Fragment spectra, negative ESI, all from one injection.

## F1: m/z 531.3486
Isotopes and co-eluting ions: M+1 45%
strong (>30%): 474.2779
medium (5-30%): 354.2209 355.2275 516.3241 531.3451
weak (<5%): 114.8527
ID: Candidate ion formulas, none certain: C35H47O4- (score 0.86, explains 93%). Top candidate: [M-H]- of C35H48O4. Retention 8.0 min. Energy setting: 21.5.

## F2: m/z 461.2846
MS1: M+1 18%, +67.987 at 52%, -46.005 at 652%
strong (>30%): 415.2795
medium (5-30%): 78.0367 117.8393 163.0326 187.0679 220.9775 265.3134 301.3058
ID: Precursor loses CH2O2 to 415.2795. Candidate ion formulas, none certain: C26H41N2O3S- (score 0.27, explains 28%). Retention 8.7 min. Energy setting: 21.5.

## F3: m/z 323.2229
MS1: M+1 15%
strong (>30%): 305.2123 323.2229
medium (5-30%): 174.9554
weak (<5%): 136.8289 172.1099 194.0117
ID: C19H31O4-; most likely C19H32O4 as [M-H]-. No structure assigned. Estimated probability 0.85. Retention 7.5 min. Energy setting: 21.5.
Annotated peaks: 323.2229: precursor; 305.2123: C19H29O3-

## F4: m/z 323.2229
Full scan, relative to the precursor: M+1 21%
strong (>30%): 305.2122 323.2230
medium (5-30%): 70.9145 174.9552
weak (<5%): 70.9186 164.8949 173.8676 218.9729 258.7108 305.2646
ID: C19H31O4-; most likely C19H32O4 as [M-H]-. No structure assigned. This scan alone may not settle the call. Estimated probability 0.79. Retention 7.1 min. Energy setting: 21.5.
Annotated peaks: 323.2230: precursor; 305.2122: C19H29O3-

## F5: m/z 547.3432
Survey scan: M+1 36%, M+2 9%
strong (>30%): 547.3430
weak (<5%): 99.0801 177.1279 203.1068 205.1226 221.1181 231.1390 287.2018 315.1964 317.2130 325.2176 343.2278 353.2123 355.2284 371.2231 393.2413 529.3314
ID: C35H47O5-; most likely C35H48O5 as [M-H]-. No structure assigned. Estimated probability 0.87. Retention 8.3 min. Energy setting: 21.5.
Annotated peaks: 547.3430: precursor; 529.3314: C35H45O4-; 371.2231: C23H31O4-; 355.2284: C23H31O3-; 353.2123: C23H29O3-; 343.2278: C22H31O3-; 325.2176: C22H29O2-; 317.2130: C20H29O3-; 315.1964: C20H27O3-; 287.2018: C19H27O2-; 231.1390: C15H19O2-; 221.1181: C13H17O3-; 205.1226: C13H17O2-; 203.1068: C13H15O2-; 177.1279: C12H17O-

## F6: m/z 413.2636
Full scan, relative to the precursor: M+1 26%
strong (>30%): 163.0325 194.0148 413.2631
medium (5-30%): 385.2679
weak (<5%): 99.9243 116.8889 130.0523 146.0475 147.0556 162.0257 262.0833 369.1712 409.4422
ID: Precursor loses CO to 385.2679. Retention 7.5 min. Energy setting: 21.5.

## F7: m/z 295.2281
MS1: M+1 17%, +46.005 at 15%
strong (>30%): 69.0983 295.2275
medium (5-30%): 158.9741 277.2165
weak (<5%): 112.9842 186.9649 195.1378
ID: Tentative composition C18H31O3-. Retention 8.5 min. Energy setting: 21.5.

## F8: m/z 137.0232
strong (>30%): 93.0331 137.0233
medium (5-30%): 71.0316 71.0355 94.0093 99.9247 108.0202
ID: Precursor loses CO2 to 93.0331. The spectrum may be mixed. Retention 7.1 min. Energy setting: 21.5.

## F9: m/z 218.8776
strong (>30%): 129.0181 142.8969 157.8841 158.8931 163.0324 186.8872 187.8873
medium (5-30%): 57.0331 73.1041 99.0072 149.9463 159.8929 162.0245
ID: Likely inorganic or metal-containing ion. Estimated probability 0.80. The spectrum may be mixed. Retention 7.4 min. Energy setting: 21.5.

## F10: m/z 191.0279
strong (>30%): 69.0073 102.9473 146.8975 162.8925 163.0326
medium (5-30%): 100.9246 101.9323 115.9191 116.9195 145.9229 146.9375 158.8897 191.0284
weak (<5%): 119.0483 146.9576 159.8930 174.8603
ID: Likely inorganic or metal-containing ion. Estimated probability 0.80. The spectrum may be mixed. Retention 7.8 min. Energy setting: 21.5.

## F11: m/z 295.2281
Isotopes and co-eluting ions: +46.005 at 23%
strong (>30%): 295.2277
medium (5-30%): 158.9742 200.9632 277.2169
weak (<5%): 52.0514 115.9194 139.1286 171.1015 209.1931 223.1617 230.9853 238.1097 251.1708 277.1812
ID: Ion formula C18H31O3-; adduct and structure open. Retention 7.1 min. Energy setting: 21.5.

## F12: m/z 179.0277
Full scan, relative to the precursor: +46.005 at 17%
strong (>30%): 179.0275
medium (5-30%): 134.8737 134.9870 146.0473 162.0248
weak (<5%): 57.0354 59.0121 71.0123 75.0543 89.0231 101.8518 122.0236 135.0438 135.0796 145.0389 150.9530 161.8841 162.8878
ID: Precursor loses H2S to 145.0389. Retention 9.0 min. Energy setting: 21.5.

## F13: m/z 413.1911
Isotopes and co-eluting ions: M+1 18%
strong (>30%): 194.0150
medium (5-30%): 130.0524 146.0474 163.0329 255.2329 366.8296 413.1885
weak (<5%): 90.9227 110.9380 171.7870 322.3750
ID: C23H29N2O3S-; most likely C23H30N2O3S as [M-H]-. No structure assigned. Estimated probability 0.71. Retention 8.0 min. Energy setting: 21.5.
Chance of each structure for C23H30N2O3S [M-H]-: Cc1ccc2nc(S(=O)(=O)Cc3cc(C(C)(C)C)c(O)c(C(C)(C)C)c3)[nH]c2c1 (in silico): 0.15; not listed: 0.85
Annotated peaks: 413.1885: precursor; 194.0150: C8H6N2O2S-•; 163.0329: C8H7N2S-

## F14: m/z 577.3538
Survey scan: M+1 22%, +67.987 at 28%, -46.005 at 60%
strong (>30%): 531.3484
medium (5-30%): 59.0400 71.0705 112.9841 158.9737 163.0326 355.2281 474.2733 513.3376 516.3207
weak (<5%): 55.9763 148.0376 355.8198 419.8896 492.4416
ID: Tentative composition C36H49O6-. Estimated probability 0.54. Retention 7.1 min. Energy setting: 21.5.
Annotated peaks: 531.3484: C35H47O4-; 513.3376: C35H45O3-; 355.2281: C23H31O3-

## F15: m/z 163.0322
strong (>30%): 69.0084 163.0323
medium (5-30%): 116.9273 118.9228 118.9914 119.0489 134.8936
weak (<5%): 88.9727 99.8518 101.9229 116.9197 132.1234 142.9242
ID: Likely inorganic or metal-containing ion. This scan alone may not settle the call. Estimated probability 0.78. The spectrum may be mixed. Retention 8.8 min. Energy setting: 21.5.

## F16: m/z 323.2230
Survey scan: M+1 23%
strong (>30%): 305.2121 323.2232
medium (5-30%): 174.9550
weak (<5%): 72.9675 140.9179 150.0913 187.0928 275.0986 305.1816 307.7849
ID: Ion formula C19H31O4-; adduct and structure open. This scan alone may not settle the call. Estimated probability 0.97. Retention 8.5 min. Energy setting: 21.5.
Annotated peaks: 323.2232: precursor; 305.2121: C19H29O3-

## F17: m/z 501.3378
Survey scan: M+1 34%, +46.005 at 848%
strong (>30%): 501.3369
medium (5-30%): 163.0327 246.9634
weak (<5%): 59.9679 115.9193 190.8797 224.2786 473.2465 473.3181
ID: Tentative composition C34H45O3-. Another ion of the same compound would help confirm this. Retention 7.8 min. Energy setting: 21.5.

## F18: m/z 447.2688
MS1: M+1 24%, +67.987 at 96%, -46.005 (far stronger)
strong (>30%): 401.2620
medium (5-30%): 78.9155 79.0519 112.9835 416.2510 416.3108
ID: Precursor loses CH2O2 to 401.2620. Candidate ion formulas, none certain: C25H39N2O3S- (score 0.36, explains 43%). Retention 8.0 min. Energy setting: 21.5.

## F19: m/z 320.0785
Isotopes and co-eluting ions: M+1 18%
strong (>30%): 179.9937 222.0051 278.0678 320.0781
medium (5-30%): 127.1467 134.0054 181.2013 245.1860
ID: Tentative composition C16H18NO2S2-. Estimated probability 0.60. Retention 8.1 min. Energy setting: 21.5.
Annotated peaks: 320.0781: precursor; 278.0678: C14H16NOS2-; 222.0051: C10H8NOS2-

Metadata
Source: Solanum lycopersicum
Instrument: Thermo Q Exactive Plus Orbitrap
Run details: extract: isopropanol/chloroform/methanol lipid extraction; strain: Moneymaker; treatment: control (no waterlogging); material: roots; method: C30 reversed phase, negative mode
Study: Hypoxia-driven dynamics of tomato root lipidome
